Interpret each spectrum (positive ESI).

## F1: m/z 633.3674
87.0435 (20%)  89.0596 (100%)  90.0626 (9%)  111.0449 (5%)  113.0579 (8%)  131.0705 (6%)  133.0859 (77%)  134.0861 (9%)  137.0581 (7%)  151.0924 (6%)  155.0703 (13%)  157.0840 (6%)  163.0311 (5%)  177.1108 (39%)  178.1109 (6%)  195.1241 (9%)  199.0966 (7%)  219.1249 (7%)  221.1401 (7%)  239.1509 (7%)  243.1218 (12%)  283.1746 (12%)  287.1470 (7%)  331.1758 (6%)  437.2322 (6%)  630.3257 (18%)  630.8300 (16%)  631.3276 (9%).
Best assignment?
Low-mass fragments fit 155.0703 C8H11O3+, 133.0859 C6H13O3+, 131.0705 C6H11O3+, 89.0596 C4H9O2+, 87.0435 C4H7O2+. Retention 164 s.

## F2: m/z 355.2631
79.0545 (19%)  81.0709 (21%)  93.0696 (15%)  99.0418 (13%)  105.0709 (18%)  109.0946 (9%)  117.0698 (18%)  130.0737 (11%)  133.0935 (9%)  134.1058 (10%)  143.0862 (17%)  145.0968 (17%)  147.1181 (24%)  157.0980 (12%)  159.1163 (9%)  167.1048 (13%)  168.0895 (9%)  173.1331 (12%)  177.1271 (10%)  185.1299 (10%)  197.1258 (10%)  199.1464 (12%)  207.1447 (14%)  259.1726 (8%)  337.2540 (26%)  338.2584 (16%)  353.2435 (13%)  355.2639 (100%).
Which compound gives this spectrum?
The ion is C24H35O2+. Retention 176 s.

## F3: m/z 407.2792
119.0854 (6%)[C9H11+]  145.1004 (8%)[C11H13+]  147.1194 (5%)  156.0930 (5%)  157.1002 (6%)[C12H13+]  159.1165 (6%)[C12H15+]  197.1328 (6%)[C15H17+]  199.1466 (5%)[C15H19+]  209.1346 (5%)  213.1627 (12%)[C16H21+ (C8H18O5 lost)]  231.1733 (9%)[C16H23O+ (C8H16O4 lost)]  243.1375 (9%)  245.1513 (9%)  259.1689 (6%)[C17H23O2+ (C7H16O3 lost)]  307.2417 (15%)[C23H31+ (CH8O5 lost)]  325.2496 (25%)  326.2571 (9%)  335.2373 (12%)[C24H31O+ (H8O4 lost)]  343.2628 (11%)[C23H35O2+ (CH2O2 + H2O lost)]  353.2473 (100%)[C24H33O2+ (3 H2O lost)]  354.2500 (20%)  369.2401 (8%)  371.2596 (79%)  372.2640 (17%)  387.2516 (10%)  389.2679 (37%)[C24H37O4+ (H2O lost)]  390.2718 (11%)  407.2774 (5%)[precursor].
Annotation?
[M+H]+ of C24H38O5; best candidate, uncertain: 3-alpha-7-beta-12-keto, CC(CCC(=O)O)C1CCC2C3C(O)CC4CC(O)CCC4(C)C3CC(=O)C12C. Estimated probability 0.56. Retention 181 s.
Structure candidates for C24H38O5 [M+H]+, most likely first: 3-alpha-7-beta-12-keto, CC(CCC(=O)O)C1CCC2C3C(O)CC4CC(O)CCC4(C)C3CC(=O)C12C: 0.56; 3alpha,12beta-Dihydroxy-11-oxo-5beta-cholan-24-oic Acid, CC(CCC(=O)O)C1CCC2C3CCC4CC(O)CCC4(C)C3C(=O)C(O)C12C: 0.05; CC(CCC(=O)O)C1CC(=O)C2C3CCC4CC(O)CCC4(C)C3CC(O)C12C: 0.04; other: 0.35

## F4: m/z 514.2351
107.0493 (60%)[C7H7O+]  130.0646 (70%)[C9H8N+]  142.0598 (13%)[C5H8N3O2+]  144.0807 (13%)[C10H10N+]  147.0461 (26%)  151.0395 (12%)[C8H7O3+]  156.0768 (11%)[C6H10N3O2+]  159.0938 (11%)  178.0748 (15%)  183.0842 (12%)  211.0269 (12%)  222.0910 (53%)[C15H12NO+]  234.0919 (15%)[C16H12NO+]  236.1075 (100%)[C16H14NO+]  239.1270 (13%)[C13H19O4+]  248.1081 (29%)  266.1353 (11%)  276.1266 (11%)  285.1296 (14%)[C12H19N3O5+•]  328.1349 (12%)  344.1653 (12%)[C23H22NO2+ (C7H10N2O3 lost)]  372.1741 (12%)[C28H22N+ (C2H10N2O5 lost)]  391.1679 (51%)[C28H23O2+ (C2H9N3O3 lost)]  408.1925 (12%)  497.2103 (40%)  498.2129 (44%)[C30H30N2O5+•]  511.2896 (21%)  514.2422 (18%).
What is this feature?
The ion is C30H32N3O5+. Class: Carboxylic acids and derivatives. This scan alone may not settle the call. Estimated probability 0.92. Retention 172 s.

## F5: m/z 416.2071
86.0960 (5%)[C5H12N+]  107.0490 (9%)[C7H7O+]  121.0275 (6%)[C7H5O2+]  165.0541 (25%)[C9H9O3+]  192.0407 (3%)  207.0649 (18%)[C11H11O4+]  211.0752 (4%)  251.0912 (19%)[C13H15O5+ (C10H15NO lost)]  271.0950 (4%)[C16H15O4+ (C7H15NO2 lost)]  357.1332 (100%)[C20H21O6+ (C3H9N lost)]  358.1368 (17%)  359.1401 (3%)  416.2073 (48%)[precursor].
Best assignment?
Ion formula probably C23H30NO6+. Estimated probability 0.55. Retention 161 s.

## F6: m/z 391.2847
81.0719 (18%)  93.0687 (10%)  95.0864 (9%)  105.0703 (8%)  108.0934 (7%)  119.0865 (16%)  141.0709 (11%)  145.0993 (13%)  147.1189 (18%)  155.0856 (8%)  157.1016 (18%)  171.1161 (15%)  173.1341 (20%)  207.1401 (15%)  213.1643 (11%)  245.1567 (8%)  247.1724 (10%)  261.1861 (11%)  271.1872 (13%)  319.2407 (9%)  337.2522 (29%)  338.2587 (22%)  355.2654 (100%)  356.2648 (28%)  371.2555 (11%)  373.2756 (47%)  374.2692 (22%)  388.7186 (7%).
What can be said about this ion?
The ion is C24H39O4+. Retention 177 s.

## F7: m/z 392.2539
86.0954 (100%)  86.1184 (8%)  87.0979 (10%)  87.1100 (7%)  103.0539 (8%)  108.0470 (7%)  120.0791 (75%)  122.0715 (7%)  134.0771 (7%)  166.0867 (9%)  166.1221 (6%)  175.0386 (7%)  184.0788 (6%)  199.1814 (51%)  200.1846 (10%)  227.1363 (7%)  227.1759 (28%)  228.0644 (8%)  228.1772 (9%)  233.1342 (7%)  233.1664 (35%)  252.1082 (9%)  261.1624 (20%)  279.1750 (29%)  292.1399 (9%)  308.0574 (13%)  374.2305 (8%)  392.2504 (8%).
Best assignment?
Ion formula probably C21H34N3O4+. This scan alone may not settle the call. Retention 163 s.

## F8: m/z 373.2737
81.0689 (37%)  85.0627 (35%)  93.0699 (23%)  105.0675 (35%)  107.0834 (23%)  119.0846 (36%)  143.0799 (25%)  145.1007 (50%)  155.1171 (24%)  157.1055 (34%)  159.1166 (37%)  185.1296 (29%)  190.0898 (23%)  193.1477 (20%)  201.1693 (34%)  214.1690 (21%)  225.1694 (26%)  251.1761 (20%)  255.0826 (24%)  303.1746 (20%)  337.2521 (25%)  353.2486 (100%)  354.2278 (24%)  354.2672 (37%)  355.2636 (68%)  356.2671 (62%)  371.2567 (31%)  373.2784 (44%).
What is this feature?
Ion formula probably C24H37O3+. May be an in-source fragment. Much of the strong signal is not assigned to this ion. Retention 178 s.

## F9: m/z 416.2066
107.0484 (4%)  121.0277 (7%)[C7H5O2+]  165.0542 (20%)[C9H9O3+]  185.1653 (5%)  205.0956 (4%)  207.0651 (15%)[C11H11O4+]  213.1589 (5%)  251.0908 (13%)[C13H15O5+ (C10H15NO lost)]  357.1328 (100%)[C20H21O6+ (C3H9N lost)]  358.1369 (21%)  359.1409 (4%)  416.2066 (84%)[precursor].
What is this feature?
Ion formula probably C23H30NO6+. Estimated probability 0.55. Retention 160 s.

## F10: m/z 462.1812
86.0949 (13%)  87.0438 (6%)[C4H7O2+]  89.0579 (8%)  98.0953 (13%)[C6H12N+]  103.0543 (17%)[C8H7+]  111.0544 (7%)[C5H7N2O+]  116.1078 (29%)  120.0795 (10%)[C8H10N+]  124.0757 (6%)[C7H10NO+]  130.0634 (7%)  131.0554 (9%)  131.0898 (8%)  133.0866 (9%)  139.0507 (8%)[C6H7N2O2+]  150.0650 (19%)[C7H8N3O+]  156.0754 (6%)[C6H10N3O2+]  167.0143 (13%)[C6H5N3OS+•]  168.0809 (11%)[C12H10N+]  175.1047 (7%)  211.0794 (7%)  222.1037 (10%)  256.1030 (7%)[C9H14N5O4+]  286.0654 (19%)[C16H14O3S+•]  304.0750 (35%)[C14H14N3O3S+ (C7H14N2O2 lost)]  321.1020 (100%)  322.1078 (14%)  347.0819 (27%)  459.2223 (8%).
Annotation?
[M+H]+ of C21H27N5O5S; a weak lead is 3-cis-Hydroxyglipizide, Cc1cnc(C(=O)NCCc2ccc(S(=O)(=O)NC(=O)NC3CCCC(O)C3)cc2)cn1 or something close to it. Estimated probability 0.50. Retention 165 s.
Structure candidates for C21H27N5O5S [M+H]+, most likely first: 4-trans-Hydroxyglipizide, Cc1cnc(C(=O)NCCc2ccc(S(=O)(=O)NC(=O)NC3CCC(O)CC3)cc2)cn1: 0.23; 3-cis-Hydroxyglipizide, Cc1cnc(C(=O)NCCc2ccc(S(=O)(=O)NC(=O)NC3CCCC(O)C3)cc2)cn1: 0.14; Cc1cncc(C(=O)NCCc2ccc(S(=O)(=O)NC(=O)NC3CCC(O)CC3)cc2)n1 (in silico): 0.03; other: 0.60

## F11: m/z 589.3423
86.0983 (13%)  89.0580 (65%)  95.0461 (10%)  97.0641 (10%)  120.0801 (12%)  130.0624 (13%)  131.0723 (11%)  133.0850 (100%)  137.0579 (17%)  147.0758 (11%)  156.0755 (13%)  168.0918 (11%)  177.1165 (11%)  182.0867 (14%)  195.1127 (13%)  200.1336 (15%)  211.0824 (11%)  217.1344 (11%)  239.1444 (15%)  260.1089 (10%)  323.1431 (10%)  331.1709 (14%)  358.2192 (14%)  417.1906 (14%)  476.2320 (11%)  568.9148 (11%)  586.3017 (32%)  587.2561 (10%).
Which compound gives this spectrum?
Low-mass fragments fit 156.0755 C6H10N3O2+, 147.0758 C5H11N2O3+, 120.0801 C8H10N+. Retention 164 s.

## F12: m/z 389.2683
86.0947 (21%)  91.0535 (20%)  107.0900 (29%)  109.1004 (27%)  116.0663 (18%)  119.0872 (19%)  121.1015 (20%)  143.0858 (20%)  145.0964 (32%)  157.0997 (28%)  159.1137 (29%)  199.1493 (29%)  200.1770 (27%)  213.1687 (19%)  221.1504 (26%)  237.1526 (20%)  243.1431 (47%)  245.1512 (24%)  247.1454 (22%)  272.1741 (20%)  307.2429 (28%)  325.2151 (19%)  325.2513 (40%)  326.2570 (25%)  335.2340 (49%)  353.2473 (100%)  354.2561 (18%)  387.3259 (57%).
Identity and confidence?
Precursor loses 2 H2O to 353.2473, CH2O2 + H2O to 325.2513. Low-mass fragments fit 145.0964 C6H13N2O2+, 143.0858 C11H11+, 121.1015 C9H13+, 109.1004 C8H13+, 91.0535 C7H7+. Retention 180 s.

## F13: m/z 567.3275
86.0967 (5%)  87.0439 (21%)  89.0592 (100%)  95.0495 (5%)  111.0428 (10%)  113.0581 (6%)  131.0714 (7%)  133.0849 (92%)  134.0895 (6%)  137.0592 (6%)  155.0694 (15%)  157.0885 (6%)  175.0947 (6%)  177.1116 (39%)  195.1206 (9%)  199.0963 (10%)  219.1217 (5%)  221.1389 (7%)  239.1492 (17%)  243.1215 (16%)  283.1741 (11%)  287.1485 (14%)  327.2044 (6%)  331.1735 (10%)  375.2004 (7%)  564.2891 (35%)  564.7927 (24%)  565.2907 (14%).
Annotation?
Low-mass fragments fit 95.0495 C6H7O+, 89.0592 C4H9O2+, 87.0439 C4H7O2+, 86.0967 C5H12N+. Ranked ion formulas (unconfirmed): C29H47N2O9+, score 0.09. Retention 162 s.

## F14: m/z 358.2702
86.0965 (100%)[C5H12N+]  87.0990 (7%)  89.0582 (6%)  120.0788 (6%)  124.0763 (6%)[C7H10NO+]  130.0770 (6%)  135.0466 (5%)  144.1012 (10%)[C7H14NO2+]  150.0616 (4%)  157.1002 (4%)  159.0880 (5%)  164.0786 (4%)  183.1526 (4%)  187.1452 (5%)  199.1801 (69%)[C11H23N2O+ (C7H13NO3 lost)]  200.1825 (4%)  217.1092 (5%)  227.1719 (23%)  228.1722 (4%)  233.0333 (4%)  237.0815 (4%)  245.1874 (30%)[C15H23N3+•]  273.1263 (6%)  291.1350 (5%)  298.0842 (5%)  315.0714 (7%)  325.7026 (4%)  356.2338 (5%).
What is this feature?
Ion C18H36N3O4+, likely [M+H]+ of C18H35N3O4; structure open. Estimated probability 0.91. Retention 161 s.
Structure candidates for C18H35N3O4 [M+H]+, most likely first: Leu-leu-leu, CC(C)CC(N)C(=O)NC(CC(C)C)C(=O)NC(CC(C)C)C(=O)O: 0.15; Ile-Ile-Ile, CCC(C)C(N)C(=O)NC(C(=O)NC(C(=O)O)C(C)CC)C(C)CC: 0.04; other: 0.81

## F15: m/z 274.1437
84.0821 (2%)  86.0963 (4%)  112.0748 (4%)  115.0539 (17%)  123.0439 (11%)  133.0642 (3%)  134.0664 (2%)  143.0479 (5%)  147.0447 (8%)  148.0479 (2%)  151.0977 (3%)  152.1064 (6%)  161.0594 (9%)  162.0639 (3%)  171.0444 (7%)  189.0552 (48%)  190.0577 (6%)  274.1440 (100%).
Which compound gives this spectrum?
The ion is C16H20NO3+. Retention 179 s.

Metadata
Sample origin: Homo sapiens
Instrument: maXis
This injection: material: feces; extract: methanol-water (1:1); clinical group: liver cirrhosis; method: reverse phase C18, ESI positive, maXis II
Project: twin study
MassIVE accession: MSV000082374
